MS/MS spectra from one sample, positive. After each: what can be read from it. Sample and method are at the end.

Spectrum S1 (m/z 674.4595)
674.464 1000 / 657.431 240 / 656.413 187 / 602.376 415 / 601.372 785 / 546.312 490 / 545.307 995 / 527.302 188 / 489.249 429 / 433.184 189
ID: [M+NH4]+ of C39H60O8; best candidate, uncertain: CC(C)(C)c1cc(CCC(=O)OCC(CO)(CO)COC(=O)CCc2cc(C(C)(C)C)c(O)c(C(C)(C)C)c2)cc(C(C)(C)C)c1O. This scan alone may not settle the call. Eluted at 2.8 min.
Fragment ions: 433.184: C23H29O8+ | 489.249: C27H37O8+ | 545.307: C31H45O8+ | 601.372: C35H53O8+ | 657.431: C39H61O8+ | 674.464: C39H64NO8+ precursor
Possible structures for C39H60O8 [M+NH4]+ (probability): CC(C)(C)c1cc(CCC(=O)OCC(CO)(CO)COC(=O)CCc2cc(C(C)(C)C)c(O)c(C(C)(C)C)c2)cc(C(C)(C)C)c1O, p=62% | none of these, p=38%

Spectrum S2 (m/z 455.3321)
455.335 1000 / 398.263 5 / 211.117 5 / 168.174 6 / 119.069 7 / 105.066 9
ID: Best ion formula, uncertain: C24H48NaO6+. This scan alone may not settle the call. Eluted at 2.8 min.
Fragment ions: 119.069: C5H11O3+ | 211.117: C8H19O6+ | 455.335: C24H48NaO6+ precursor

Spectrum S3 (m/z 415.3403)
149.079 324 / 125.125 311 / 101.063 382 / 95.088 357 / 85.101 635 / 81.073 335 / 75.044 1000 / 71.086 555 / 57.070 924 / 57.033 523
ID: Likely formula C24H46O5 ([M+H]+, ion C24H47O5+). Likely class: Glycerolipids. This scan alone may not settle the call. Eluted at 2.9 min.
Fragment ions: 57.033: C3H5O+ | 57.070: C4H9+ | 71.086: C5H11+ | 75.044: C3H7O2+ | 85.101: C6H13+ | 149.079: C6H13O4+

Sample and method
Organism: Antarctic bacteria
MS platform: Agilent QTOF
Medium: ISP4
Treatment: untreated control
Data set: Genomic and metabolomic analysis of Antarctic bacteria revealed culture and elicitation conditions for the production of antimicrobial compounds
Keywords: Metabolome, Antarctic, Bacteria
